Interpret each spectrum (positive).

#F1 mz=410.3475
83.0861/0.022
85.1018/0.192 <C6H13+>
89.0603/1.000
97.1017/0.028
99.1173/0.034
103.0759/0.051 <C5H11O2+>
107.0710/0.027
117.0914/0.023
133.0861/0.633
150.0914/0.051 <C9H12NO+>
151.0968/0.072 <C6H15O4+>
177.1126/0.090
177.1264/0.020
195.1235/0.047 <C8H19O5+>
239.1490/0.333 <C10H23O6+>
243.2323/0.056
287.2588/0.032
393.3206/0.277
Best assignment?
[M+NH4]+ of C21H44O6; a weak lead is 2-[2-[2-[2-(2-undecoxyethoxy)ethoxy]ethoxy]ethoxy]ethanol, CCCCCCCCCCCOCCOCCOCCOCCOCCO or something close to it. Class: Organooxygen compounds. Retention 11.2 min.
Ranked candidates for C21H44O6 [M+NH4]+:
  0.66 2-[2-[2-[2-(2-undecoxyethoxy)ethoxy]ethoxy]ethoxy]ethanol, CCCCCCCCCCCOCCOCCOCCOCCOCCO
  0.05 CC(C)CCCCCCCCOCCOCCOCCOCCOCCO
  0.29 other

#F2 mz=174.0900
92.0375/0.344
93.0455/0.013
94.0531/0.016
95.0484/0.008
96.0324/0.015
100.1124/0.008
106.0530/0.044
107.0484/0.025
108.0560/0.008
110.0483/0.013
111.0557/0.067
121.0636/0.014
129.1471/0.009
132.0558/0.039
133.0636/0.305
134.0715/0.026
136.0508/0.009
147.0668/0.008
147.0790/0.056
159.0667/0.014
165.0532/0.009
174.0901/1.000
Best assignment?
Losses from the precursor: HCN to 147.0790. Fragments with one fitting formula: 134.0715 C7H8N3+, 132.0558 C7H6N3+. Retention 11.2 min.

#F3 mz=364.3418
85.1017/0.146 <C6H13+>
87.0446/0.038
89.0603/1.000
97.1014/0.022
103.0757/0.027
107.0707/0.046 <C4H11O3+>
133.0861/0.243
151.0966/0.886 <C6H15O4+>
347.3151/0.099
Which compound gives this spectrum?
[M+NH4]+ of C20H42O4; a weak lead is 2-[2-(2-tetradecoxyethoxy)ethoxy]ethanol, CCCCCCCCCCCCCCOCCOCCOCCO or something close to it. Class: Organooxygen compounds. Retention 11.2 min.
Ranked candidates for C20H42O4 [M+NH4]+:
  0.61 2-[2-(2-tetradecoxyethoxy)ethoxy]ethanol, CCCCCCCCCCCCCCOCCOCCOCCO
  0.39 other

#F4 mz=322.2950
85.1018/0.172 <C6H13+>
89.0603/1.000
97.1016/0.022
103.0759/0.022
107.0708/0.055 <C4H11O3+>
133.0861/0.308
151.0966/0.839 <C6H15O4+>
243.2322/0.024
305.2689/0.199 <C17H37O4+ loss of NH3>
What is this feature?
[M+NH4]+ of C17H36O4; a weak lead is 2-[2-(2-undecoxyethoxy)ethoxy]ethanol, CCCCCCCCCCCOCCOCCOCCO or something close to it. Class: Organooxygen compounds. Retention 11.3 min.
Ranked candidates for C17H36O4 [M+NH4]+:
  0.69 2-[2-(2-undecoxyethoxy)ethoxy]ethanol, CCCCCCCCCCCOCCOCCOCCO
  0.07 2-[2-[2-(9-methyldecoxy)ethoxy]ethoxy]ethanol, CC(C)CCCCCCCCOCCOCCOCCO
  0.24 other

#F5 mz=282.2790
81.0704/0.046 <C6H9+>
83.0862/0.127 <C6H11+>
93.0705/0.057 <C7H9+>
95.0860/0.072 <C7H11+>
97.0657/0.045 <C6H9O+>
97.1019/0.091 <C7H13+>
107.0856/0.048 <C8H11+>
114.0919/0.081 <C6H12NO+>
121.1017/0.072 <C9H13+>
125.0961/0.041 <C8H13O+>
127.0963/0.033
128.1075/0.087 <C7H14NO+>
135.1175/0.065 <C10H15+>
142.1224/0.061 <C8H16NO+>
156.1391/0.057 <C9H18NO+>
213.1092/0.039
247.2426/0.079 <C18H31+ loss of H2O + NH3>
282.2792/1.000 <C18H36NO+ precursor>
Best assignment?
Tentatively the lipid FA 18:1 amide (C18H35NO, [M+H]+). Retention 11.3 min.

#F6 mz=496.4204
83.0862/0.052 <C6H11+>
85.1018/0.199 <C6H13+>
87.0444/0.030
89.0603/1.000
95.0501/0.023
97.1016/0.055 <C7H13+>
116.8563/0.023
117.0548/0.033
119.0856/0.033
133.0861/0.510
143.0258/0.031
177.1120/0.129
209.1540/0.027
219.1023/0.032
239.1485/0.032
283.1755/0.132 <C12H27O7+>
285.2795/0.042
304.7282/0.027
479.3928/0.190
What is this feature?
[M+NH4]+ of C26H54O7; a weak lead is 3,6,9,12,15,18-Hexaoxadotriacontan-1-ol, CCCCCCCCCCCCCCOCCOCCOCCOCCOCCOCCO or something close to it. Class: Organooxygen compounds. Retention 11.3 min.
Ranked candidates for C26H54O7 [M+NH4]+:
  0.56 3,6,9,12,15,18-Hexaoxadotriacontan-1-ol, CCCCCCCCCCCCCCOCCOCCOCCOCCOCCOCCO
  0.44 other

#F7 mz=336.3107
85.1018/0.088 <C6H13+>
87.0447/0.173 <C4H7O2+>
89.0604/0.207
103.0758/1.000 <C5H11O2+>
119.0704/0.035
133.0858/0.066
151.0965/0.145 <C6H15O4+>
319.2837/0.033
What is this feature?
Tentative composition C18H42NO4+. Retention 11.3 min.

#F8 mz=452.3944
81.0704/0.037
83.0861/0.046 <C6H11+>
85.1019/0.186 <C6H13+>
89.0603/1.000
93.0705/0.041 <C7H9+>
97.1016/0.083 <C7H13+>
106.9359/0.027
109.1017/0.038
111.1170/0.029
117.0550/0.107 <C5H9O3+>
117.0907/0.035
133.0862/0.591
139.0759/0.038
151.0961/0.032
175.0527/0.138
177.1115/0.144
239.1489/0.215 <C10H23O6+>
271.1589/0.029
285.2792/0.044
357.2416/0.033
434.3159/0.031
435.3703/0.156 <C24H51O6+ loss of NH3>
Identity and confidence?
[M+NH4]+ of C24H50O6; a weak lead is CCCCCCCCCCCCCCOCCOCCOCCOCCOCCO or something close to it. Class: Organooxygen compounds. Retention 11.3 min.
Ranked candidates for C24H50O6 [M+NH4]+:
  0.53 CCCCCCCCCCCCCCOCCOCCOCCOCCOCCO
  0.47 other

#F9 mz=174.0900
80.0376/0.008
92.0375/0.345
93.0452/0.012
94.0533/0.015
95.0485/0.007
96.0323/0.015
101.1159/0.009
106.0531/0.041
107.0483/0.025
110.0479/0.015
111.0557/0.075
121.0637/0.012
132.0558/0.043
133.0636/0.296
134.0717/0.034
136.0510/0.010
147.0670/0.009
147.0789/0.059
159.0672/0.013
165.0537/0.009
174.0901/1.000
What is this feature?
Losses from the precursor: HCN to 147.0789. Fragments with one fitting formula: 134.0717 C7H8N3+, 132.0558 C7H6N3+. Retention 11.3 min.

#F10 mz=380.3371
85.1018/0.162 <C6H13+>
89.0603/1.000
97.1017/0.038
107.0708/0.058 <C4H11O3+>
133.0862/0.424
151.0966/0.076 <C6H15O4+>
177.1123/0.092
195.1229/0.364 <C8H19O5+>
257.2481/0.037
363.3105/0.407
Annotation?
Likely 3,6,9,12-Tetraoxatetracosan-1-ol, CCCCCCCCCCCCOCCOCCOCCOCCO or a close isomer (C20H42O5, [M+NH4]+). Class: Organooxygen compounds. Retention 11.3 min.
Ranked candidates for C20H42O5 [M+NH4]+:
  0.83 3,6,9,12-Tetraoxatetracosan-1-ol, CCCCCCCCCCCCOCCOCCOCCOCCO
  0.06 2-[2-[2-[2-(3-methylundecoxy)ethoxy]ethoxy]ethoxy]ethanol, CCCCCCCCC(C)CCOCCOCCOCCOCCO
  0.11 other

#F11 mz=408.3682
75.9109/0.043
83.0860/0.039
85.1017/0.181 <C6H13+>
87.0447/0.075 <C4H7O2+>
89.0603/1.000
97.1018/0.041 <C7H13+>
117.0923/0.045 <C6H13O2+>
118.0199/0.040
133.0862/0.400
151.0962/0.061 <C6H15O4+>
177.1132/0.081
195.1232/0.460 <C8H19O5+>
219.1754/0.073 <C15H23O+>
223.8291/0.047
241.0813/0.043
241.2155/0.103
254.2498/0.090
293.7096/0.051
297.2641/0.051
300.0826/0.046
363.3110/0.378 <C20H43O5+ loss of C2H7N>
391.3417/0.213
What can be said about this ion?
C22H50NO5+; most likely C22H46O5 as [M+NH4]+. No structure assigned. Retention 11.4 min.
Ranked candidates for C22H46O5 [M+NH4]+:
  0.52 2-[2-[2-(2-tetradecoxyethoxy)ethoxy]ethoxy]ethanol, CCCCCCCCCCCCCCOCCOCCOCCOCCO
  0.48 other

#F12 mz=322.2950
85.1018/0.206 <C6H13+>
89.0603/1.000
103.0761/0.024
107.0707/0.062 <C4H11O3+>
133.0861/0.312
151.0965/0.882 <C6H15O4+>
243.2324/0.023
305.2689/0.220 <C17H37O4+ loss of NH3>
What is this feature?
[M+NH4]+ of C17H36O4; a weak lead is 2-[2-(2-undecoxyethoxy)ethoxy]ethanol, CCCCCCCCCCCOCCOCCOCCO or something close to it. Class: Organooxygen compounds. Retention 11.4 min.
Ranked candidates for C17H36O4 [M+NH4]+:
  0.69 2-[2-(2-undecoxyethoxy)ethoxy]ethanol, CCCCCCCCCCCOCCOCCOCCO
  0.07 2-[2-[2-(9-methyldecoxy)ethoxy]ethoxy]ethanol, CC(C)CCCCCCCCOCCOCCOCCO
  0.24 other

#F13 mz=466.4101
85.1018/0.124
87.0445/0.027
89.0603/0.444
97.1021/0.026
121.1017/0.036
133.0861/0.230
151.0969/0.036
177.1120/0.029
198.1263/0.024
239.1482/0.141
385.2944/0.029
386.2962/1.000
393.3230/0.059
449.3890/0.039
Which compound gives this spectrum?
The ion is C25H56NO6+. This scan alone may not settle the call. Much of the strong signal is not assigned to this ion. Retention 11.4 min.

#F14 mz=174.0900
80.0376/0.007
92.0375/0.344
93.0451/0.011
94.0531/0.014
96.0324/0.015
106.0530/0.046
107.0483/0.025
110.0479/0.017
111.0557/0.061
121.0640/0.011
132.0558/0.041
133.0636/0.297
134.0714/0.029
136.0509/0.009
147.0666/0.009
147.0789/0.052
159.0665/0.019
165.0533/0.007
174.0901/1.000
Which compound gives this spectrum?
Losses from the precursor: HCN to 147.0789. Fragments with one fitting formula: 134.0714 C7H8N3+, 132.0558 C7H6N3+. Retention 11.4 min.

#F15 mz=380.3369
85.1018/0.151 <C6H13+>
89.0603/1.000
95.0863/0.027
97.1018/0.034
107.0708/0.057 <C4H11O3+>
130.8232/0.029
133.0860/0.395
151.0968/0.083 <C6H15O4+>
152.8622/0.023
177.1124/0.073
195.1226/0.337 <C8H19O5+>
234.8086/0.031
257.2479/0.046
363.3109/0.390 <C20H43O5+ loss of NH3>
What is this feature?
Likely 3,6,9,12-Tetraoxatetracosan-1-ol, CCCCCCCCCCCCOCCOCCOCCOCCO or a close isomer (C20H42O5, [M+NH4]+). Class: Organooxygen compounds. Retention 11.4 min.
Ranked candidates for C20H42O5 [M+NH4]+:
  0.83 3,6,9,12-Tetraoxatetracosan-1-ol, CCCCCCCCCCCCOCCOCCOCCOCCO
  0.06 2-[2-[2-[2-(3-methylundecoxy)ethoxy]ethoxy]ethoxy]ethanol, CCCCCCCCC(C)CCOCCOCCOCCOCCO
  0.11 other

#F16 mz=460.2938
81.0706/0.024
85.1018/0.061 <C6H13+>
89.0603/0.379 <C4H9O2+>
91.0549/0.065 <C7H7+>
93.0704/1.000 <C7H9+>
95.0498/0.034
105.0702/0.047 <C8H9+>
107.0706/0.038
107.0860/0.027
125.0966/0.020
129.0550/0.029
133.0865/0.142 <C6H13O3+>
133.1013/0.899 <C10H13+>
151.1119/0.923 <C10H15O+>
168.1383/0.024
177.1119/0.039
195.1228/0.156 <C8H19O5+>
257.2472/0.024
363.3106/0.386
What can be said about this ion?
Likely CCCCCCCCCCCCOCCOCCOCCOCCOS(=O)(=O)O or a close isomer (C20H42O8S, [M+NH4]+). Class: Organic sulfuric acids and derivatives. This scan alone may not settle the call. Retention 11.5 min.
Ranked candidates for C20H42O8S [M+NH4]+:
  0.71 CCCCCCCCCCCCOCCOCCOCCOCCOS(=O)(=O)O
  0.29 other

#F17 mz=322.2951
85.1017/0.199 <C6H13+>
89.0603/1.000
107.0707/0.054 <C4H11O3+>
133.0860/0.272
151.0965/0.773 <C6H15O4+>
305.2688/0.191 <C17H37O4+ loss of NH3>
Annotation?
[M+NH4]+ of C17H36O4; a weak lead is 2-[2-(2-undecoxyethoxy)ethoxy]ethanol, CCCCCCCCCCCOCCOCCOCCO or something close to it. Class: Organooxygen compounds. Retention 11.5 min.
Ranked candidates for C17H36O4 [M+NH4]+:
  0.69 2-[2-(2-undecoxyethoxy)ethoxy]ethanol, CCCCCCCCCCCOCCOCCOCCO
  0.07 2-[2-[2-(9-methyldecoxy)ethoxy]ethoxy]ethanol, CC(C)CCCCCCCCOCCOCCOCCO
  0.24 other

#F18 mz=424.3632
83.0862/0.027
85.1018/0.163 <C6H13+>
87.0446/0.026
89.0603/1.000
90.0638/0.023
97.1016/0.036
99.1174/0.022
107.0710/0.029
111.1176/0.027
133.0861/0.578
134.0893/0.020
151.0968/0.048 <C6H15O4+>
177.1124/0.078
195.1230/0.048 <C8H19O5+>
239.1489/0.202 <C10H23O6+>
257.2481/0.048
407.3357/0.267
Identity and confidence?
Likely Laureth-5, CCCCCCCCCCCCOCCOCCOCCOCCOCCO or a close isomer (C22H46O6, [M+NH4]+). Class: Organooxygen compounds. Retention 11.5 min.
Ranked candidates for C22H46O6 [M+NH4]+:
  0.82 Laureth-5, CCCCCCCCCCCCOCCOCCOCCOCCOCCO
  0.18 other

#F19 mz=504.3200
85.1018/0.186 <C6H13+>
89.0603/1.000 <C4H9O2+>
97.1016/0.051 <C7H13+>
99.1174/0.026
111.1171/0.027
133.0861/0.549 <C6H13O3+>
151.0966/0.054 <C6H15O4+>
177.1122/0.092 <C8H17O4+>
183.1016/0.047 <C10H15O3+>
195.1232/0.027
221.1403/0.020
239.1489/0.258 <C10H23O6+>
257.2475/0.073 <C16H33O2+>
301.2734/0.039
313.2748/0.024
363.3112/0.023
407.3367/0.725
Which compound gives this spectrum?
Likely C12-alkyl-5-ethoxy-sulfate, CCCCCCCCCCCCOCCOCCOCCOCCOCCOS(=O)(=O)O or a close isomer (C22H46O9S, [M+NH4]+). Class: Organic sulfuric acids and derivatives. Retention 11.5 min.
Ranked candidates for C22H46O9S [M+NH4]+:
  0.74 C12-alkyl-5-ethoxy-sulfate, CCCCCCCCCCCCOCCOCCOCCOCCOCCOS(=O)(=O)O
  0.26 other

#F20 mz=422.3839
83.0863/0.030
85.1018/0.171 <C6H13+>
87.0447/0.104 <C4H7O2+>
89.0603/1.000
97.1013/0.035
107.0704/0.040
111.1173/0.022
133.0860/0.413
151.0965/0.079 <C6H15O4+>
177.1122/0.096
195.1227/0.363 <C8H19O5+>
299.2953/0.031
331.8262/0.020
337.2746/0.021
359.2565/0.021
405.3578/0.326 <C23H49O5+ loss of NH3>
Identity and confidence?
[M+NH4]+ of C23H48O5; a weak lead is 2-[2-[2-(2-pentadecoxyethoxy)ethoxy]ethoxy]ethanol, CCCCCCCCCCCCCCCOCCOCCOCCOCCO or something close to it. Class: Organooxygen compounds. Retention 11.6 min.
Ranked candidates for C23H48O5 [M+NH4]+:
  0.52 2-[2-[2-(2-pentadecoxyethoxy)ethoxy]ethoxy]ethanol, CCCCCCCCCCCCCCCOCCOCCOCCOCCO
  0.48 other

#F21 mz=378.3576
75.8863/0.025
85.1018/0.169 <C6H13+>
87.0446/0.142 <C4H7O2+>
89.0603/1.000
97.1014/0.047 <C7H13+>
107.0706/0.077 <C4H11O3+>
112.9148/0.025
133.0860/0.285
149.0235/0.100
151.0966/0.698 <C6H15O4+>
175.0964/0.061
299.2954/0.031
361.3322/0.114 <C21H45O4+ loss of NH3>
What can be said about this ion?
[M+NH4]+ of C21H44O4; a weak lead is 2-[2-(2-pentadecoxyethoxy)ethoxy]ethanol, CCCCCCCCCCCCCCCOCCOCCOCCO or something close to it. Class: Organooxygen compounds. Retention 11.6 min.
Ranked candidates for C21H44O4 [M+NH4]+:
  0.65 2-[2-(2-pentadecoxyethoxy)ethoxy]ethanol, CCCCCCCCCCCCCCCOCCOCCOCCO
  0.35 other

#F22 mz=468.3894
85.1019/0.174 <C6H13+>
87.0447/0.042 <C4H7O2+>
89.0603/1.000
95.0859/0.024
97.1017/0.047 <C7H13+>
109.1015/0.025
117.0916/0.036
133.0651/0.118 <C9H9O+>
133.0861/0.523
147.0576/0.027
147.0807/0.044 <C10H11O+>
151.0980/0.029
164.1072/0.029
177.1121/0.115
191.1069/0.031
195.1227/0.030
213.2223/0.032
222.8337/0.024
257.2479/0.110 <C16H33O2+>
283.1748/0.144
332.9968/0.026
451.3629/0.195
Annotation?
C24H54NO7+; most likely C24H50O7 as [M+NH4]+. No structure assigned. Class: Organooxygen compounds. Retention 11.6 min.
Ranked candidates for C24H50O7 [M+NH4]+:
  0.38 Hexaethylene glycol monododecyl ether, CCCCCCCCCCCCOCCOCCOCCOCCOCCOCCO
  0.05 CCCCCCCCCCC(C)OCCOCCOCCOCCOCCOCCO (in silico)
  0.57 other

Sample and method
Source given for the study: environmental samples
Instrument: Q Exactive
Preparation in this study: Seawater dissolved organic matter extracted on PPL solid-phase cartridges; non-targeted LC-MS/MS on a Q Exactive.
Extract: PPL solid-phase extraction
Setting: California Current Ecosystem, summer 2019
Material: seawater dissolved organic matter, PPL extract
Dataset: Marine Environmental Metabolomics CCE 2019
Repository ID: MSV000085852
